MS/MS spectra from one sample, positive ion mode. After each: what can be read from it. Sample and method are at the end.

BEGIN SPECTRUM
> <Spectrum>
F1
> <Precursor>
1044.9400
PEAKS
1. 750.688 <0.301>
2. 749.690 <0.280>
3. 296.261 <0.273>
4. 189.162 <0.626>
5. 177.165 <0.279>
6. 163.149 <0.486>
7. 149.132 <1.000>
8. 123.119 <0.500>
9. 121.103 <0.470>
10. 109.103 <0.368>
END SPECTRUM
Fragments with one fitting formula: 163.149 C12H19+, 109.103 C8H13+. No confident formula. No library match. Observed at 649 s. CE 20.

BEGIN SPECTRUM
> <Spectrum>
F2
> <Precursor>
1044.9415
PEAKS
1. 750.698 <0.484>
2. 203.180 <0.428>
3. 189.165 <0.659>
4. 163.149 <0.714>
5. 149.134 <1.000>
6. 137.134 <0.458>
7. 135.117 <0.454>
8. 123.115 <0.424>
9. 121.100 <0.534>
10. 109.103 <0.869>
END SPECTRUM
Fragments with one fitting formula: 163.149 C12H19+, 149.134 C11H17+, 109.103 C8H13+. No confident formula. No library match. Observed at 650 s. CE 20.

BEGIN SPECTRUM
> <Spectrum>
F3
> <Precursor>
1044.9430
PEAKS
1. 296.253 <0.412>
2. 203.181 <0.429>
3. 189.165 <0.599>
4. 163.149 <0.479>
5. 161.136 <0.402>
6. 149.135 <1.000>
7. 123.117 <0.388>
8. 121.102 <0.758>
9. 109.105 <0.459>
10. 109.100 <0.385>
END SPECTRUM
Fragments with one fitting formula: 163.149 C12H19+. No confident formula. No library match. Observed at 650 s. CE 20.

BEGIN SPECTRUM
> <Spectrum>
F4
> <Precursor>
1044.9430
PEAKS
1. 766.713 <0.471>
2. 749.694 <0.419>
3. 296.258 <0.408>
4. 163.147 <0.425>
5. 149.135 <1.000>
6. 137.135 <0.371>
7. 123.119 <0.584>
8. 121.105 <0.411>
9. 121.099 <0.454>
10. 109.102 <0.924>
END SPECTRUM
Fragments with one fitting formula: 109.102 C8H13+. No confident formula. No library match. Observed at 651 s. CE 20.

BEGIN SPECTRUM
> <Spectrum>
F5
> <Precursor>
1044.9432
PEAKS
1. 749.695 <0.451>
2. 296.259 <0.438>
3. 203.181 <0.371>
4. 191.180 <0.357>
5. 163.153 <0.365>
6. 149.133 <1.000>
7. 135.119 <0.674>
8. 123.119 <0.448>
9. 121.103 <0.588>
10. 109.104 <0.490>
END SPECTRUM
No confident formula. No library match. Observed at 651 s. CE 20.

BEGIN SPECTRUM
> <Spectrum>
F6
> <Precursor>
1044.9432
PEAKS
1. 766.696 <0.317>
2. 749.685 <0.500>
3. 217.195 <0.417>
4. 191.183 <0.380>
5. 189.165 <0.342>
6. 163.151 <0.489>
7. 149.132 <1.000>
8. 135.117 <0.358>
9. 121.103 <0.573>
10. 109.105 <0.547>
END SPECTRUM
Fragments with one fitting formula: 135.117 C10H15+. No confident formula. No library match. Observed at 651 s. CE 20.

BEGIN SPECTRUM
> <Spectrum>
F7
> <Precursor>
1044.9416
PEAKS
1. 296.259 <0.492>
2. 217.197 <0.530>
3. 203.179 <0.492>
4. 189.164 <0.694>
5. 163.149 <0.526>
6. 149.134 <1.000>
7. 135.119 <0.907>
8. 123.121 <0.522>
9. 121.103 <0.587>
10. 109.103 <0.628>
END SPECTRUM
Fragments with one fitting formula: 163.149 C12H19+, 149.134 C11H17+, 109.103 C8H13+. No confident formula. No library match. Observed at 652 s. CE 20.

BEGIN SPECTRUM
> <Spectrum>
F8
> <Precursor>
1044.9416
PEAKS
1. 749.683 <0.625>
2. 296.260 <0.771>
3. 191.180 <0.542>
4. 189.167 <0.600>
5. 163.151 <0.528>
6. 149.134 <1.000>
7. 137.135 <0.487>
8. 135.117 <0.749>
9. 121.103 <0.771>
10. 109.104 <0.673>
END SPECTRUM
Fragments with one fitting formula: 149.134 C11H17+, 135.117 C10H15+. No confident formula. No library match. Observed at 652 s. CE 20.

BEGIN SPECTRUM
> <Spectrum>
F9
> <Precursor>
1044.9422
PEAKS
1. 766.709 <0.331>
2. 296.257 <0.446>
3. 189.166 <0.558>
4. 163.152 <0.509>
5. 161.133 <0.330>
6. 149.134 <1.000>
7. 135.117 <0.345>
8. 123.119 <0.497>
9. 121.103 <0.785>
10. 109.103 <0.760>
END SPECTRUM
Fragments with one fitting formula: 149.134 C11H17+. No confident formula. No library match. Observed at 652 s. CE 20.

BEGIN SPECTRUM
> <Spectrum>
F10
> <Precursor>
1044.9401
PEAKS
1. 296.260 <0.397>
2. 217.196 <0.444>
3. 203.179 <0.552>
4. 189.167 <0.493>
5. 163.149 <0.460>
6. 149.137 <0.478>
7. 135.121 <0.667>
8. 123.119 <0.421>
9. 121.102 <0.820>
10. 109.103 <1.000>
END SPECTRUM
Fragments with one fitting formula: 163.149 C12H19+. No confident formula. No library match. Observed at 653 s. CE 20.

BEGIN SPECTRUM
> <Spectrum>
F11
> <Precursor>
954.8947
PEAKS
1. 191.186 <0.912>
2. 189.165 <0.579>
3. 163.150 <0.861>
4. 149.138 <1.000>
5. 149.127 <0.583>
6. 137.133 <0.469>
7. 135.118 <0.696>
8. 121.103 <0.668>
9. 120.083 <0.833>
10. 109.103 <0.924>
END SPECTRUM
Fragments with one fitting formula: 149.127 C6H17N2O2+, 137.133 C10H17+, 135.118 C10H15+, 109.103 C8H13+. No confident formula. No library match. Observed at 653 s. CE 20.

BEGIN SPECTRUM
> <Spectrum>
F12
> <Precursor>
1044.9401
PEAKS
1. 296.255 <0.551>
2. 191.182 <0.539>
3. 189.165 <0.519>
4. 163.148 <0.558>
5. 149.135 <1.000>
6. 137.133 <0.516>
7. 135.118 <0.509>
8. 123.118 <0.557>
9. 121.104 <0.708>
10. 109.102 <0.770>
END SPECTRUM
Fragments with one fitting formula: 137.133 C10H17+, 135.118 C10H15+, 123.118 C9H15+, 109.102 C8H13+. No confident formula. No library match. Observed at 653 s. CE 20.

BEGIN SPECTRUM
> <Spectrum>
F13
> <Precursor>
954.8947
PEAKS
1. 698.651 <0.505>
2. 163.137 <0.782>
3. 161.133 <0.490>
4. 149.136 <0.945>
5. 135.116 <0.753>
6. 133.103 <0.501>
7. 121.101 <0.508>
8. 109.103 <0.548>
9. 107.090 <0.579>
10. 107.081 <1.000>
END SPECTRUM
No confident formula. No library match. Observed at 653 s. CE 20.

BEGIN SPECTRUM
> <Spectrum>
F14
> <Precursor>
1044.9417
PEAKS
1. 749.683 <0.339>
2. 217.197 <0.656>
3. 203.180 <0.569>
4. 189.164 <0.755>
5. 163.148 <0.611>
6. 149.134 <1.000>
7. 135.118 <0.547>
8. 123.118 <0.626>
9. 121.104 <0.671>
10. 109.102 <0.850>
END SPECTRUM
Fragments with one fitting formula: 149.134 C11H17+, 135.118 C10H15+, 123.118 C9H15+, 109.102 C8H13+. No confident formula. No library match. Observed at 654 s. CE 20.

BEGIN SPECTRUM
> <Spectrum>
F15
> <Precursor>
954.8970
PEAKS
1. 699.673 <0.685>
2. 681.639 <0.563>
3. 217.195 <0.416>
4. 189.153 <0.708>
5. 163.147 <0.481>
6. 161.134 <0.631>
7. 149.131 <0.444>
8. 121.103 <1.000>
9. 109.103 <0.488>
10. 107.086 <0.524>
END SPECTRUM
Fragments with one fitting formula: 107.086 C8H11+. No confident formula. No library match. Observed at 654 s. CE 20.

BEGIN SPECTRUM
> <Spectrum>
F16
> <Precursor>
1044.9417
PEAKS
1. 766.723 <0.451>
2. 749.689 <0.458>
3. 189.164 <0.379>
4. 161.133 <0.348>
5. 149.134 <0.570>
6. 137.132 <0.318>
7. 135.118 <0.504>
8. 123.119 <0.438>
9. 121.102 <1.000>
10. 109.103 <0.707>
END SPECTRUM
Fragments with one fitting formula: 161.133 C12H17+, 149.134 C11H17+, 135.118 C10H15+, 109.103 C8H13+. No confident formula. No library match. Observed at 654 s. CE 20.

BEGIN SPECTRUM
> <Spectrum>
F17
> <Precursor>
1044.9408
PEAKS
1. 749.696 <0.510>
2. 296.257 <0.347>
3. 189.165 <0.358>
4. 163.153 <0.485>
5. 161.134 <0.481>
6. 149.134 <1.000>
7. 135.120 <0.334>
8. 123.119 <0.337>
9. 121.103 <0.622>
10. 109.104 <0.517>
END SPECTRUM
Fragments with one fitting formula: 149.134 C11H17+, 123.119 C9H15+. No confident formula. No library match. Observed at 654 s. CE 20.

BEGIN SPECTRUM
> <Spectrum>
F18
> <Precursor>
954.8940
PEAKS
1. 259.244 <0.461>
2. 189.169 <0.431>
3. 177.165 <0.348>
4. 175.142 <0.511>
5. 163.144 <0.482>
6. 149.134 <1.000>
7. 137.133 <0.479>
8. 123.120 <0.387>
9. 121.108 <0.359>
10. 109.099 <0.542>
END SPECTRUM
Fragments with one fitting formula: 149.134 C11H17+, 137.133 C10H17+. No confident formula. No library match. Observed at 655 s. CE 20.

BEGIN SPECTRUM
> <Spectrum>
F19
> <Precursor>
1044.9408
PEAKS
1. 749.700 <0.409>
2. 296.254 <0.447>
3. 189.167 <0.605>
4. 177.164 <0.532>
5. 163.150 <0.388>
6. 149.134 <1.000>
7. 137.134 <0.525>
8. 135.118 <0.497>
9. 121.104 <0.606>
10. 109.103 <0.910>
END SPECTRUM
Fragments with one fitting formula: 163.150 C12H19+, 149.134 C11H17+, 137.134 C10H17+, 135.118 C10H15+, 109.103 C8H13+. No confident formula. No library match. Observed at 655 s. CE 20.

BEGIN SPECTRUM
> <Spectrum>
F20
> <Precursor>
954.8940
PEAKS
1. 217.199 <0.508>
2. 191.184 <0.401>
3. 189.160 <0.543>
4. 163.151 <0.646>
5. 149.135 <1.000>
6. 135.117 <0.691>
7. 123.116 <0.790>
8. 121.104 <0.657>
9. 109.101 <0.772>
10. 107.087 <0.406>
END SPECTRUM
Fragments with one fitting formula: 107.087 C8H11+. No confident formula. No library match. Observed at 655 s. CE 20.

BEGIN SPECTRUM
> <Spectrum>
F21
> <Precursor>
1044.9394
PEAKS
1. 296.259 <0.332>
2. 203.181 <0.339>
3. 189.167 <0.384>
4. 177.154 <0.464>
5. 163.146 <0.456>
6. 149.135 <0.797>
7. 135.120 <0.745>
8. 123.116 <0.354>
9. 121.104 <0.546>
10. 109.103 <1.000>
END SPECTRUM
Fragments with one fitting formula: 109.103 C8H13+. No confident formula. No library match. Observed at 655 s. CE 20.

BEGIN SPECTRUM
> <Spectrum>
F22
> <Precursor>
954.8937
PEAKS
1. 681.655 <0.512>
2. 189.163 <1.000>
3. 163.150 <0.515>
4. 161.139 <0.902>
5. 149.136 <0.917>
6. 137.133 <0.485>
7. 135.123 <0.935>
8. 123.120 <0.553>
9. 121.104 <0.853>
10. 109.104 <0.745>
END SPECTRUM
Fragments with one fitting formula: 163.150 C12H19+, 161.139 C6H17N4O+. No confident formula. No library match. Observed at 655 s. CE 20.

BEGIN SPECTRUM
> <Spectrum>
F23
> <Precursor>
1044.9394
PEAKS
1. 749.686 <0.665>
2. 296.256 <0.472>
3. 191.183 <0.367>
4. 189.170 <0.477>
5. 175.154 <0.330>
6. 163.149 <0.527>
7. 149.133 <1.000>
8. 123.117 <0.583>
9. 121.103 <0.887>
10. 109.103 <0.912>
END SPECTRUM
Fragments with one fitting formula: 163.149 C12H19+, 149.133 C11H17+. No confident formula. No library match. Observed at 656 s. CE 20.

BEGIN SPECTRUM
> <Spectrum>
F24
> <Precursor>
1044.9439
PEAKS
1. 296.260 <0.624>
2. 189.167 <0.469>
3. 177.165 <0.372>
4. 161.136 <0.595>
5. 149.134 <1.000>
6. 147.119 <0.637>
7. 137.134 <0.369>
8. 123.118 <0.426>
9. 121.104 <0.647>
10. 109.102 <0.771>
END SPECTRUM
Fragments with one fitting formula: 149.134 C11H17+, 137.134 C10H17+, 123.118 C9H15+, 109.102 C8H13+. No confident formula. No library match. Observed at 656 s. CE 20.

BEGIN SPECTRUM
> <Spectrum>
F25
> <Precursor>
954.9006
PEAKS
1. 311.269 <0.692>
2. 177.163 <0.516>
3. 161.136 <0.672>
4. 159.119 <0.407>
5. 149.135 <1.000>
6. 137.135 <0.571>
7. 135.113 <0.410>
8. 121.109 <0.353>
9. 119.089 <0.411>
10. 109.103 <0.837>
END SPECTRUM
Fragments with one fitting formula: 109.103 C8H13+. No confident formula. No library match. Observed at 656 s. CE 20.

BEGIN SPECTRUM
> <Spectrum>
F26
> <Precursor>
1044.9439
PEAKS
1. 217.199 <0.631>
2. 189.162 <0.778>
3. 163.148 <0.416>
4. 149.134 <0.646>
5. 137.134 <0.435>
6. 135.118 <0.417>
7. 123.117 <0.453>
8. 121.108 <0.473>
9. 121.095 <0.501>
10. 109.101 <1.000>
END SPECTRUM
Fragments with one fitting formula: 149.134 C11H17+, 135.118 C10H15+. No confident formula. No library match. Observed at 656 s. CE 20.

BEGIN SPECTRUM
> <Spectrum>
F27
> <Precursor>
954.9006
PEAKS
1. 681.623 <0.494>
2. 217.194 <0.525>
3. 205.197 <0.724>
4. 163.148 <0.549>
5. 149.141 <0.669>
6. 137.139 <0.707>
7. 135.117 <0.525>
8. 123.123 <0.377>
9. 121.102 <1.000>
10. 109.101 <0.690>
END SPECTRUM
Fragments with one fitting formula: 149.141 C5H17N4O+. No confident formula. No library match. Observed at 657 s. CE 20.

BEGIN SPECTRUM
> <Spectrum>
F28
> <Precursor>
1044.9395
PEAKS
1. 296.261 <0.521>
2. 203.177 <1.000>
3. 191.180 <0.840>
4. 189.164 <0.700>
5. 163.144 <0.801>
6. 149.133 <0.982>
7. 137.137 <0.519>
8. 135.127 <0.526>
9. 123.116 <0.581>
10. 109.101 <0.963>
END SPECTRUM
Fragments with one fitting formula: 149.133 C11H17+. No confident formula. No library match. Observed at 657 s. CE 20.

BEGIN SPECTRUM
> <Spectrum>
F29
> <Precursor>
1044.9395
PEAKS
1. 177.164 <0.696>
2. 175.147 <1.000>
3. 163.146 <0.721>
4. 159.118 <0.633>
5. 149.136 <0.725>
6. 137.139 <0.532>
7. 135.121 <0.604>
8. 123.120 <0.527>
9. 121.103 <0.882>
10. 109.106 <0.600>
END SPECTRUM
No confident formula. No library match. Observed at 657 s. CE 20.

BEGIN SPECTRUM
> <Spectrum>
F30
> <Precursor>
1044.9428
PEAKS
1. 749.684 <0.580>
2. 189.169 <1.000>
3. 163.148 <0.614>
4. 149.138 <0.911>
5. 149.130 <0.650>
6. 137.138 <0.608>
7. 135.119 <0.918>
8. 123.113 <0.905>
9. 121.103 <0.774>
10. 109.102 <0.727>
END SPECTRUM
Fragments with one fitting formula: 149.138 C5H17N4O+, 109.102 C8H13+. No confident formula. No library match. Observed at 658 s. CE 20.

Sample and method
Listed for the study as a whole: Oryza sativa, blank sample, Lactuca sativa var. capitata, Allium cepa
Mass spectrometer: Waters Xevo G2 Q-Tof
This injection: organism: Cucurbita maxima; cultivar: Tsurunashiyakko; tissue: leaf, stem; growth med: soil (promix and vermiculite)
Study: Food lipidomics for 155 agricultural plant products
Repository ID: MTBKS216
